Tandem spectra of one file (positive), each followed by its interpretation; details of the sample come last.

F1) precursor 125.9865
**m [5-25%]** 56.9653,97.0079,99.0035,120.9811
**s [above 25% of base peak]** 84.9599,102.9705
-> Reads as inorganic or metal-containing ion. Elutes at 1.5 min.

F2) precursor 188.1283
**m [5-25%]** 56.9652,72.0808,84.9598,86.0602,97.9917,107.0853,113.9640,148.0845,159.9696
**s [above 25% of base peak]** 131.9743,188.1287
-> Tentative composition C9H18NO3+. The call may need more than this one scan. Elutes at 1.5 min.

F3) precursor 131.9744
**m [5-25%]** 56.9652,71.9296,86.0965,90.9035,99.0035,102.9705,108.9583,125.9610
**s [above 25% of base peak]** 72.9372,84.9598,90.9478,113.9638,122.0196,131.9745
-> Reads as inorganic or metal-containing ion. Elutes at 1.5 min.

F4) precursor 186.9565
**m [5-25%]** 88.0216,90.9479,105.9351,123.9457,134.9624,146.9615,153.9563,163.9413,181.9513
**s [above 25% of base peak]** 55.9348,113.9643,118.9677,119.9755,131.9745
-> Reads as inorganic or metal-containing ion. Elutes at 1.5 min.

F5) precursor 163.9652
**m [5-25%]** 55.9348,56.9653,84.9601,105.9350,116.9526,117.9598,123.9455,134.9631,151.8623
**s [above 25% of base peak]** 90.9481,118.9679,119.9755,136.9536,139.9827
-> Reads as inorganic or metal-containing ion. Elutes at 1.5 min.

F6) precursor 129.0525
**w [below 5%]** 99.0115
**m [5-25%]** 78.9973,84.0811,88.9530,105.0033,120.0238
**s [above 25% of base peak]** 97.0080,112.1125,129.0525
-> No confident formula. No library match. Elutes at 1.6 min.

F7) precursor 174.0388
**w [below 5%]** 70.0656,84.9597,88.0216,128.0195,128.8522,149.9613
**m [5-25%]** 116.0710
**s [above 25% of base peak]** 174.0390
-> No confident formula. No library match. Elutes at 1.6 min.

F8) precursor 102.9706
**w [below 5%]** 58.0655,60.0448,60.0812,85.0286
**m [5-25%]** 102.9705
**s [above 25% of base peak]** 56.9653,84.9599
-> Reads as inorganic or metal-containing ion. Elutes at 1.6 min.

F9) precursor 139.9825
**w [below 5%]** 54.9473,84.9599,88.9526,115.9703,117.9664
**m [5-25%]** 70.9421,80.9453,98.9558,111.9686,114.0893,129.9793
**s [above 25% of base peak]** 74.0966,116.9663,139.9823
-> Reads as inorganic or metal-containing ion. Elutes at 1.6 min.

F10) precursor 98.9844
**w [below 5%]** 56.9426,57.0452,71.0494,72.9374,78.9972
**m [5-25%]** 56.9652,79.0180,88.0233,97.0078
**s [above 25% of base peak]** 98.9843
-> No confident formula. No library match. Elutes at 1.6 min.

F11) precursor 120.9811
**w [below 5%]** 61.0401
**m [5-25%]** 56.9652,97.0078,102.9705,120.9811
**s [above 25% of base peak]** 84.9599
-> Reads as inorganic or metal-containing ion. Elutes at 1.6 min.

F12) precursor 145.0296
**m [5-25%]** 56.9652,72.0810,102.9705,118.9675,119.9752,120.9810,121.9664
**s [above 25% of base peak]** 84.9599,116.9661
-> Reads as inorganic or metal-containing ion. Elutes at 1.6 min.

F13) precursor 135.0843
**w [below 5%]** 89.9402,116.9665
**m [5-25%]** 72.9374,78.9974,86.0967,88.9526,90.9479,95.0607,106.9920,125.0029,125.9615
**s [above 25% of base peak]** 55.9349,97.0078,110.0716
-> No confident formula. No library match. Elutes at 1.6 min.

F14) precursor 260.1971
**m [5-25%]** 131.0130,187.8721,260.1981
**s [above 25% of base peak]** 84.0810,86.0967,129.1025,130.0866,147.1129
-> Likely formula C12H25N3O3 ([M+H]+, ion C12H26N3O3+). Likely class: Carboxylic acids and derivatives. Elutes at 1.6 min.
Peak assignments: 84.0810 C5H10N+ (C7H16N2O3 lost); 86.0967 C5H12N+ (C7H14N2O3 lost); 129.1025 C6H13N2O+ (C6H13NO2 lost); 130.0866 C6H12NO2+ (C6H14N2O lost); 147.1129 C6H15N2O2+ (C6H11NO lost); 260.1981 C12H26N3O3+ precursor
Chance of each structure for C12H25N3O3 [M+H]+: isoleucyl-lysine, CCC(C)C(N)C(=O)NC(CCCCN)C(=O)O (0.20); leucyllysine, CC(C)CC(N)C(=O)NC(CCCCN)C(=O)O (0.12); not listed (0.68)

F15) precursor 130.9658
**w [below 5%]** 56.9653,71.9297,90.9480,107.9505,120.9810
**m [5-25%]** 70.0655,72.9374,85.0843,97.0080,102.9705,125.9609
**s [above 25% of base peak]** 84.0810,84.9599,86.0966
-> Reads as inorganic or metal-containing ion. Elutes at 1.6 min.

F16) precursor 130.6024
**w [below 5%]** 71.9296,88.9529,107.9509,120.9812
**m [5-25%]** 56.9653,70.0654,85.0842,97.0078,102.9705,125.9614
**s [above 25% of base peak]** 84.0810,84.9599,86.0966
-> No confident formula. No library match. Elutes at 1.7 min.

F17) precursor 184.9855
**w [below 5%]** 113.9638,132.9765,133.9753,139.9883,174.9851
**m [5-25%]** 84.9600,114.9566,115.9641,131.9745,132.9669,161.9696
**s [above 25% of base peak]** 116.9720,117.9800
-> Reads as inorganic or metal-containing ion. Elutes at 1.7 min.

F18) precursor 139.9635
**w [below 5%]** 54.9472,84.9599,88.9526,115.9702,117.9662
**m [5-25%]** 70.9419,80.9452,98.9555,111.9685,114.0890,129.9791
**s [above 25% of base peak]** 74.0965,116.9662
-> Reads as inorganic or metal-containing ion. Elutes at 1.7 min.

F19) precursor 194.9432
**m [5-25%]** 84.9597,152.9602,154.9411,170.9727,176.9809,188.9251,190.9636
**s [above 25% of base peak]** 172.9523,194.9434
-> Reads as inorganic or metal-containing ion. Elutes at 1.7 min.

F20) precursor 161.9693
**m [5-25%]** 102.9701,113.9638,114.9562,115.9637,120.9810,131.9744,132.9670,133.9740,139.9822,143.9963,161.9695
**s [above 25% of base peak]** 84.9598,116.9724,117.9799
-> Reads as inorganic or metal-containing ion. Elutes at 1.7 min.

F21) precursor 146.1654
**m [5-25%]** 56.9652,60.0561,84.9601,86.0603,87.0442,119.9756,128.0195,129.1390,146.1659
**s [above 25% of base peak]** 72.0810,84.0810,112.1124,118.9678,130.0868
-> Tentatively spermidine, NCCCCNCCCN (C7H19N3, [M+H]+). Much of the strong signal is not assigned to this ion. Elutes at 1.7 min.

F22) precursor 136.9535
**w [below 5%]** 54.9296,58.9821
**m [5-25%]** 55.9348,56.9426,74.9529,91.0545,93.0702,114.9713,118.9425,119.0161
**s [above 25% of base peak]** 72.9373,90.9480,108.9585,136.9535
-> Reads as inorganic or metal-containing ion. Elutes at 1.7 min.

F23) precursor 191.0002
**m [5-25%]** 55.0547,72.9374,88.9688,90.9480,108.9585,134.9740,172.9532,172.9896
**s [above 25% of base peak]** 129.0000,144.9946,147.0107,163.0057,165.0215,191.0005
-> Likely iron adduct ion: FeC5H11O4+. Elutes at 1.7 min.

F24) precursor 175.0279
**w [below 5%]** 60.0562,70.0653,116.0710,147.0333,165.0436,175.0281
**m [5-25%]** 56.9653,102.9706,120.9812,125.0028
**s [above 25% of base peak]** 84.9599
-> Likely calcium adduct ion: CaC5H11O4+. Elutes at 1.7 min.

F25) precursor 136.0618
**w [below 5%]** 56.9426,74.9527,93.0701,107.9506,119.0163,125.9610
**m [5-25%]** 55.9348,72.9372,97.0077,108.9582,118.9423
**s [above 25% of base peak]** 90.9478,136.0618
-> Tentative composition C5H6N5+. Elutes at 1.7 min.

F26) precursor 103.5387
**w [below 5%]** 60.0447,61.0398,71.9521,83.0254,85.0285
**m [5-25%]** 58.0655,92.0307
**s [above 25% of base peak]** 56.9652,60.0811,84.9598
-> No confident formula. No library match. Elutes at 1.7 min.

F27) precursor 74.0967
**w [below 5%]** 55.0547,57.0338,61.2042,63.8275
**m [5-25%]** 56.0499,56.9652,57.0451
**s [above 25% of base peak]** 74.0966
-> Tentative composition C4H12N+. Elutes at 1.7 min.

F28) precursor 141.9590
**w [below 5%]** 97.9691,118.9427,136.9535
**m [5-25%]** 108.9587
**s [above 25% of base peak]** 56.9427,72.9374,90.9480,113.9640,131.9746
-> Reads as inorganic or metal-containing ion. Elutes at 1.8 min.

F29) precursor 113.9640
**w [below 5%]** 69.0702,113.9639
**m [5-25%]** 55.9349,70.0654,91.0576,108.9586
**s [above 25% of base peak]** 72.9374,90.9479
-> Likely iron adduct ion: FeC2H4NO+. Elutes at 1.8 min.

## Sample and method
Run type: pooled QC
Method: positive mode, data-dependent MS2, Q Exactive
Dataset: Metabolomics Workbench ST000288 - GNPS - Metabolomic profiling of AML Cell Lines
